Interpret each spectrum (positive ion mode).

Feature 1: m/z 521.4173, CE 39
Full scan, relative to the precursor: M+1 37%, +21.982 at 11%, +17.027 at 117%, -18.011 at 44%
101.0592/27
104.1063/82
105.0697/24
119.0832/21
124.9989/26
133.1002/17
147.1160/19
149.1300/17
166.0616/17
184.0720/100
Small ions: 147.1160 C11H15+, 133.1002 C10H13+, 104.1063 C5H14NO+, 101.0592 C5H9O2+. Elutes at 595 s.

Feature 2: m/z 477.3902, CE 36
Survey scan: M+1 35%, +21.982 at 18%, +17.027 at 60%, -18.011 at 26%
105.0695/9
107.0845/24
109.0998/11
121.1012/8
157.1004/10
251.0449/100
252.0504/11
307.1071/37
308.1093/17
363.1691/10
Small ions: 109.0998 C8H13+, 107.0845 C8H11+. Elutes at 609 s.

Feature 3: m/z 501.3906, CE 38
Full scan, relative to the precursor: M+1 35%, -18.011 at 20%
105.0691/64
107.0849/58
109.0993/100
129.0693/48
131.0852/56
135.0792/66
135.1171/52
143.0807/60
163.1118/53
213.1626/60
Tentative composition C32H53O4+. Elutes at 609 s.

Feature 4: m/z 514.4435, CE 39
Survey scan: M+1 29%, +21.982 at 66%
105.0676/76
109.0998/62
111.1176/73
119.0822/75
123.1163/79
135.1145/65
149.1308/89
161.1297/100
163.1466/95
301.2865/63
Tentative composition C30H60NO5+. The call may need more than this one scan. Much of the strong signal is not assigned to this ion. Elutes at 590 s.

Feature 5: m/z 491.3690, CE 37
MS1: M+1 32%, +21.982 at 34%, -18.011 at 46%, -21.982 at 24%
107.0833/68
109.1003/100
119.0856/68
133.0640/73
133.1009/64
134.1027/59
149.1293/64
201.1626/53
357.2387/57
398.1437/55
Small ions: 109.1003 C8H13+. Elutes at 582 s.

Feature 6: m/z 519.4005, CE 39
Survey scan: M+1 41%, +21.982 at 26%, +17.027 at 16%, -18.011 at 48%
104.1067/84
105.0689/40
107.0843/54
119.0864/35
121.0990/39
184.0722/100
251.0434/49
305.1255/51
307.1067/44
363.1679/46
Small ions: 107.0843 C8H11+, 105.0689 C8H9+. Elutes at 608 s.

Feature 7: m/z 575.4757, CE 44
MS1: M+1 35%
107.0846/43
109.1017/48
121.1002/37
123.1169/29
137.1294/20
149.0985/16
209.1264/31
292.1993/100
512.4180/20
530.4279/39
Small ions: 121.1002 C9H13+, 107.0846 C8H11+. Elutes at 614 s.

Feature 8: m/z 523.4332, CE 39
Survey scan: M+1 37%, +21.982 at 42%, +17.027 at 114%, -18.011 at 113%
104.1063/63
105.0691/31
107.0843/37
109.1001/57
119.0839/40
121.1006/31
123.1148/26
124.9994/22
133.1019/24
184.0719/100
Small ions: 121.1006 C9H13+, 109.1001 C8H13+, 107.0843 C8H11+, 105.0691 C8H9+, 104.1063 C5H14NO+. Elutes at 617 s.

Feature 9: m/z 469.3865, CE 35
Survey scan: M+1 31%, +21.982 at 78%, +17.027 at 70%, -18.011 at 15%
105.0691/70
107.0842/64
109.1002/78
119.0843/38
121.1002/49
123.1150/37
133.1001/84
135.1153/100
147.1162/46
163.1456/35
Small ions: 135.1153 C10H15+, 133.1001 C10H13+, 121.1002 C9H13+, 119.0843 C9H11+, 109.1002 C8H13+, 107.0842 C8H11+, 105.0691 C8H9+. Elutes at 591 s.

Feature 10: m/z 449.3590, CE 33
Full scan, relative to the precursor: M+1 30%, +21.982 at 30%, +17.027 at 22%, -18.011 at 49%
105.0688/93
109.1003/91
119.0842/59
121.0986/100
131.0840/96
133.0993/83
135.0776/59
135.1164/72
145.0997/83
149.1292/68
Small ions: 145.0997 C11H13+, 131.0840 C10H11+, 119.0842 C9H11+, 109.1003 C8H13+, 105.0688 C8H9+. Elutes at 596 s.

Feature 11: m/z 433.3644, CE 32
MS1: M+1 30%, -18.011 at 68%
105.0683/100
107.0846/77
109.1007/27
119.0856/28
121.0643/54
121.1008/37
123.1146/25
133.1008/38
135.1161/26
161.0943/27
Small ions: 161.0943 C11H13O+, 135.1161 C10H15+, 121.0643 C8H9O+, 109.1007 C8H13+, 107.0846 C8H11+. Elutes at 596 s.

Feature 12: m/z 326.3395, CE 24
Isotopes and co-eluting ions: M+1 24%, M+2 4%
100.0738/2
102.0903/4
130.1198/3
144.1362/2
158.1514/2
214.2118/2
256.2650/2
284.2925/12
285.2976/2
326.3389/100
Likely formula C21H43NO ([M+H]+, ion C21H44NO+). This scan alone may not settle the call. Elutes at 585 s.
Candidates for C21H43NO [M+H]+, with the chance of each: N-propyloctadecanamide, CCCCCCCCCCCCCCCCCC(=O)NCCC (0.17); N-propan-2-yloctadecanamide, CCCCCCCCCCCCCCCCCC(=O)NC(C)C (0.03); other (0.80)
Annotated peaks: 102.0903 = C5H12NO+; 144.1362 = C8H18NO+; 284.2925 = C18H38NO+ (C3H6 lost); 326.3389 = C21H44NO+ (precursor)

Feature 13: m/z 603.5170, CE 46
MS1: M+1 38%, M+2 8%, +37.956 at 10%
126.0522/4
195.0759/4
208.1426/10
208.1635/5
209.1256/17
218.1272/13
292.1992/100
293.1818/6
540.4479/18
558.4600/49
Formula candidates: C36H67N4O3+ (score 0.13, explains 68%). Elutes at 620 s.

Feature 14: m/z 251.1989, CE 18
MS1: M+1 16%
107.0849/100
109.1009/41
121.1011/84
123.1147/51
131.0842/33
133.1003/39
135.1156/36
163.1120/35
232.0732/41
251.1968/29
Ion formula C16H27O2+; adduct and structure open. Elutes at 605 s.

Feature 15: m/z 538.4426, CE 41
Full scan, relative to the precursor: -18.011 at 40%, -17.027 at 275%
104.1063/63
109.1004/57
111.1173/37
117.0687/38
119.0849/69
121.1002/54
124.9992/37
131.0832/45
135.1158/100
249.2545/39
Formula candidates: C32H60NO5+ (score 0.33, explains 42%). Small ions: 135.1158 C10H15+, 121.1002 C9H13+, 119.0849 C9H11+, 117.0687 C9H9+, 109.1004 C8H13+, 104.1063 C5H14NO+. Elutes at 612 s.

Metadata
Sample origin: Homo sapiens
Instrument: Agilent 6550 QTOF
Sample metadata: material: follicular fluid; method: RPLC positive mode; fertility status: Control; sample source: Follicular fluid
Study: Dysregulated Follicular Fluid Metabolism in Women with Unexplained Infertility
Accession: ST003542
